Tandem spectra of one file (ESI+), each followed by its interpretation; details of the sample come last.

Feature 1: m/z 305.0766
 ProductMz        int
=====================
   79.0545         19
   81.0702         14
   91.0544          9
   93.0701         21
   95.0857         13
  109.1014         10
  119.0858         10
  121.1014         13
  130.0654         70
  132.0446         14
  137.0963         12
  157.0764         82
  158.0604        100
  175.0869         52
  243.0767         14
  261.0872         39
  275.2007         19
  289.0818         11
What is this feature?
Neutral losses: CO2 to 261.0872. Candidate ion formulas, none certain: C14H13N2O6+ 0.60. If right, neutral C14H12N2O6, [M+H]+. If C14H13N2O6+: peaks explained: 261.0872 C13H13N2O4+, 243.0767 C13H11N2O3+, 175.0869 C10H11N2O+, 158.0604 C10H8NO+, 157.0764 C10H9N2+, 132.0446 C8H6NO+, 130.0654 C9H8N+, 93.0701 C7H9+, 91.0544 C7H7+, 81.0702 C6H9+, 79.0545 C6H7+. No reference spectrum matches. Retention 13.8 min.

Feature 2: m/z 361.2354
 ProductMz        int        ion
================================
   91.0545          3    C7H7+
   93.0699          2    C7H9+
   95.0858          2   C7H11+
   97.1012          2   C7H13+
  107.0853          2   C8H11+
  109.1013          6   C8H13+
  121.1007          2   C9H13+
  123.0804          2  C8H11O+
  123.1173          1   C9H15+
  129.0186          2  C5H5O4+
  135.1166          1  C10H15+
  151.0766          1 C9H11O2+
  159.1155          2
  204.0105          2
  209.1152         10 C10H18NaO3+ (loss of C10H16O)
  243.8108          1
  309.9582          1
  361.2350        100 C20H34NaO4+ (precursor)
What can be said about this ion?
Ion formula probably C20H34NaO4+. Estimated probability 0.75. Retention 13.1 min.

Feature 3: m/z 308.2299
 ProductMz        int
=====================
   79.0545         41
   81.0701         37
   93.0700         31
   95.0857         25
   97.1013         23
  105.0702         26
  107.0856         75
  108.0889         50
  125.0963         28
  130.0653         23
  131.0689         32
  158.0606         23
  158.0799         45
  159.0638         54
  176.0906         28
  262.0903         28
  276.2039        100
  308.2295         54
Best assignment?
Composition C19H31O3+; not identified further. The selected precursor is its M+1 isotope peak. Retention 12.1 min.

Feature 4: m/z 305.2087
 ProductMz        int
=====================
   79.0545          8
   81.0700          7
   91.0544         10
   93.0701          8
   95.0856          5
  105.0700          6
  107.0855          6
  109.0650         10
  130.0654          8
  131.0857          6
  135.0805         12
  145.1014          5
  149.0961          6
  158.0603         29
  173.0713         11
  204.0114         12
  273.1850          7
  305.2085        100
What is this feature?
Small ions: 109.0650 C7H9O+, 107.0855 C8H11+, 105.0700 C8H9+, 95.0856 C7H11+, 93.0701 C7H9+, 91.0544 C7H7+, 81.0700 C6H9+, 79.0545 C6H7+. Commonly read as 91.0544 (benzyl or tropylium), though other structures fit. No formula scored well. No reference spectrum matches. Retention 10.5 min.

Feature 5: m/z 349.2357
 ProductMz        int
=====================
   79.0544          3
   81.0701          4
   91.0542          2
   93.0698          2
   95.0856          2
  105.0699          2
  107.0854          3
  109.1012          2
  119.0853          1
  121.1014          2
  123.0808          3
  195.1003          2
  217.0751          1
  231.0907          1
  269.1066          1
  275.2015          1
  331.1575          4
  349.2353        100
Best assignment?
Small ions: 123.0808 C8H11O+, 121.1014 C9H13+, 119.0853 C9H11+, 109.1012 C8H13+, 107.0854 C8H11+, 105.0699 C8H9+, 95.0856 C7H11+, 93.0698 C7H9+, 91.0542 C7H7+, 81.0701 C6H9+, 79.0544 C6H7+. Commonly read as 91.0542 (benzyl or tropylium), though other structures fit. No formula scored well. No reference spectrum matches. Retention 11.8 min.

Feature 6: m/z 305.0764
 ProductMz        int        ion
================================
   91.0544          4    C7H7+
   93.0703          5    C7H9+
  130.0652         28 C9H8N+ (loss of C5H5NO6)
  146.0604         17 C9H8NO+ (loss of C5H5NO5)
  156.0444          4 C10H6NO+ (loss of C4H7NO5)
  158.0604        100 C10H8NO+ (loss of C4H5NO5)
  173.0712         42 C10H9N2O+ (loss of C4H4O5)
  174.0556         17 C10H8NO2+ (loss of C4H5NO4)
  202.0505          6 C11H8NO3+ (loss of C3H5NO3)
  259.0714         13 C13H11N2O4+ (loss of CH2O2)
Identity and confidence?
C14H13N2O6+; most likely C14H12N2O6 as [M+H]+. No structure assigned. Estimated probability 0.88. Retention 14.4 min.

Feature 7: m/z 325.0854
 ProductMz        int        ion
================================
   81.0701         13    C6H9+
   91.0545          9    C7H7+
   93.0700          9    C7H9+
   95.0856         12   C7H11+
   99.0807         12  C6H11O+
  109.0651          9   C7H9O+
  109.1014         12   C8H13+
  119.0858          9   C9H11+
  123.0806         14  C8H11O+
  131.0494         32 C9H7O+ (loss of C5H10N2O4S)
  133.1013         13 C10H13+ (loss of C4H4N2O5S)
  151.1121         10 C10H15O+ (loss of C4H2N2O4S)
  163.0393         11 C9H7O3+ (loss of C5H10N2O2S)
  178.0328         14 C9H8NOS+ (loss of C5H9NO4)
  204.0481         63 C11H10NOS+ (loss of C3H7NO4)
  222.0588        100 C11H12NO2S+ (loss of C3H5NO3)
  268.0641         15 C12H14NO4S+ (loss of C2H3NO)
  325.0843         34 C14H17N2O5S+ (precursor)
Annotation?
C14H17N2O5S+; most likely C14H16N2O5S as [M+H]+. No structure assigned. Likely class: Carboxylic acids and derivatives. This scan alone may not settle the call. Estimated probability 0.78. Retention 10.2 min.

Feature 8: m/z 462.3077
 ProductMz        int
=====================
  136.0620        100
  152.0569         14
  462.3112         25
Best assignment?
Small ions: 136.0620 C5H6N5+. Commonly read as 136.0620 (protonated adenine), though other structures fit. Candidate ion formulas, none certain: C24H40N5O4+ 0.18. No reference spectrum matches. Retention 10.1 min.

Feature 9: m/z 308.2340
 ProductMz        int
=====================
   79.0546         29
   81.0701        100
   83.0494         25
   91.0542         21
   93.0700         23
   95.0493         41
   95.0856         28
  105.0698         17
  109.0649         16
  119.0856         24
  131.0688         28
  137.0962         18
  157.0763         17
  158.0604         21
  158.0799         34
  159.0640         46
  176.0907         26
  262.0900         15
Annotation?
Small ions: 137.0962 C9H13O+, 119.0856 C9H11+, 109.0649 C7H9O+, 105.0698 C8H9+, 95.0856 C7H11+, 95.0493 C6H7O+, 93.0700 C7H9+, 91.0542 C7H7+, 83.0494 C5H7O+, 81.0701 C6H9+, 79.0546 C6H7+. Commonly read as 91.0542 (benzyl or tropylium), though other structures fit. No formula scored well. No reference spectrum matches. Retention 14.2 min.

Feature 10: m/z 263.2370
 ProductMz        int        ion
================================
   79.0546         69 C6H7+ (loss of C12H24O)
   81.0339         28 C5H5O+ (loss of C13H26)
   81.0702        100 C6H9+ (loss of C12H22O)
   83.0858         30 C6H11+ (loss of C12H20O)
   91.0544         89 C7H7+ (loss of C11H24O)
   93.0701         65 C7H9+ (loss of C11H22O)
   95.0857         97 C7H11+ (loss of C11H20O)
  105.0701         56 C8H9+ (loss of C10H22O)
  107.0857         50 C8H11+ (loss of C10H20O)
  109.1014         58 C8H13+ (loss of C10H18O)
  119.0858         65 C9H11+ (loss of C9H20O)
  121.1014         47 C9H13+ (loss of C9H18O)
  129.0700         52
  133.1016         50 C10H13+ (loss of C8H18O)
  135.1170         27 C10H15+ (loss of C8H16O)
  137.0796         33
  245.2267         43 C18H29+ (loss of H2O)
  263.2371         93 C18H31O+ (precursor)
Which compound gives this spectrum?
Composition C18H31O+; not identified further. Likely class: Fatty Acyls. Estimated probability 1.00. Retention 9.8 min.

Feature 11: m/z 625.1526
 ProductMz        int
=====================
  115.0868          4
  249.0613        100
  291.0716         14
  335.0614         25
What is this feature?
Candidate ion formulas, none certain: C26H29N2O16+ 0.14. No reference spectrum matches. Retention 14.0 min.

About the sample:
Species: Solanum lycopersicum
Mass spectrometer: Q Exactive
Extract: methanol-water (1:1)
Method: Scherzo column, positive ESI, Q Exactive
Material: Mesocarp
Data set: Tomato Endophyte Positive Mode
Tags: Tomato, Endophyte
Accession: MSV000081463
